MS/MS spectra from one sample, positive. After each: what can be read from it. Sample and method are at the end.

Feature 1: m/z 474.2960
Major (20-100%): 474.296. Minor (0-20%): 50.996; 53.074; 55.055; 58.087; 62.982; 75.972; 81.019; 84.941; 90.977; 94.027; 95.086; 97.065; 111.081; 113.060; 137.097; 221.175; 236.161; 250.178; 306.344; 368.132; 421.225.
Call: By mass alone: 113.060 C6H9O2+, 111.081 C7H11O+, 97.065 C6H9O+, 95.086 C7H11+. No formula scored well. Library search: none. Elutes at 6.9 min.

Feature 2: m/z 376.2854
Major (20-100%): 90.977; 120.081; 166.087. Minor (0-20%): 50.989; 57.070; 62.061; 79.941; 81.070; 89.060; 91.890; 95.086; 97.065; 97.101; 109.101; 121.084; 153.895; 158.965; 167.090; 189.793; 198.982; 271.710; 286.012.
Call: [M+H]+ of C23H37NO3; probably N-Tetradecanoylphenylalanine, CCCCCCCCCCCCCC(=O)NC(Cc1ccccc1)C(=O)O or a near isomer. Class: Carboxylic acids and derivatives. Confidence 0.77. Elutes at 6.4 min.
Candidates for C23H37NO3 [M+H]+, with the chance of each: N-Tetradecanoylphenylalanine, CCCCCCCCCCCCCC(=O)NC(Cc1ccccc1)C(=O)O: 0.49; not listed: 0.51
Peak assignments: m/z 166.087 C9H12NO2+; m/z 120.081 C8H10N+; m/z 109.101 C8H13+; m/z 97.101 C7H13+; m/z 97.065 C6H9O+; m/z 95.086 C7H11+; m/z 62.061 C2H8NO+

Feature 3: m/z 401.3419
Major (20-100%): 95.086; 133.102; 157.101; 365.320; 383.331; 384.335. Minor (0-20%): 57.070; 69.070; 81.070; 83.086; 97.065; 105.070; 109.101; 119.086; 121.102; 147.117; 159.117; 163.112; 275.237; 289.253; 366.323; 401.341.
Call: Tentatively 7-Oxocholesterol, CC(C)CCCC(C)C1CCC2C3C(=O)C=C4CC(O)CCC4(C)C3CCC12C or a related isomer (C27H44O2, [M+H]+). Class: Steroids and steroid derivatives. Confidence 0.52. Elutes at 7.1 min.
Candidates for C27H44O2 [M+H]+, with the chance of each: 7-Oxocholesterol, CC(C)CCCC(C)C1CCC2C3C(=O)C=C4CC(O)CCC4(C)C3CCC12C: 0.28; alfacalcidol, C=C1C(=CC=C2CCCC3(C)C2CCC3C(C)CCCC(C)C)CC(O)CC1O: 0.12; cholesta-5,7-dien-3beta,25-diol, CC(CCCC(C)(C)O)C1CCC2C3=CC=C4CC(O)CCC4(C)C3CCC21C: 0.06; C=C1CCC(O)CC1=CC=C1CC(O)CC2(C)C1CCC2C(C)CCCC(C)C: 0.04; cholesta-5,7-dien-3beta,4beta-diol, CC(C)CCCC(C)C1CCC2C3=CC=C4C(O)C(O)CCC4(C)C3CCC21C: 0.04; not listed: 0.46
Peak assignments: m/z 401.341 C27H45O2+ precursor; m/z 383.331 C27H43O+; m/z 365.320 C27H41+; m/z 289.253 C20H33O+; m/z 275.237 C19H31O+; m/z 163.112 C11H15O+; m/z 159.117 C12H15+; m/z 157.101 C12H13+; m/z 147.117 C11H15+; m/z 133.102 C10H13+; m/z 121.102 C9H13+; m/z 119.086 C9H11+; m/z 109.101 C8H13+; m/z 105.070 C8H9+; m/z 97.065 C6H9O+; m/z 95.086 C7H11+; m/z 83.086 C6H11+; m/z 81.070 C6H9+; m/z 69.070 C5H9+; m/z 57.070 C4H9+

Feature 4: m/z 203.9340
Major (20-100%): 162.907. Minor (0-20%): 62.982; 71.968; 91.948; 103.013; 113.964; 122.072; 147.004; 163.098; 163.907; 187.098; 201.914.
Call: Reads as inorganic or metal-containing ion. Confidence 0.80. Elutes at 7.0 min.

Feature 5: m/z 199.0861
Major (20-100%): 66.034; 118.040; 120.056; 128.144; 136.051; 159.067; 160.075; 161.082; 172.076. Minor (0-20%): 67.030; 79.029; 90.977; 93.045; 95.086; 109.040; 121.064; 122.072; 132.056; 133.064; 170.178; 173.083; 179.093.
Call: Mass differences fit HCN to 172.076. By mass alone: 159.067 C8H7N4+, 132.056 C7H6N3+, 122.072 C6H8N3+, 109.040 C5H5N2O+, 95.086 C7H11+, 93.045 C5H5N2+, 79.029 C4H3N2+, 67.030 C3H3N2+, 66.034 C4H4N+. No formula scored well. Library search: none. Elutes at 7.4 min.

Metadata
Species: Homo sapiens
Mass spectrometer: Q Exactive
Preparation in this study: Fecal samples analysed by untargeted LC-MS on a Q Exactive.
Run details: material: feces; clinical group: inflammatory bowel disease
Project: IBD Stool Samples Metabolomics
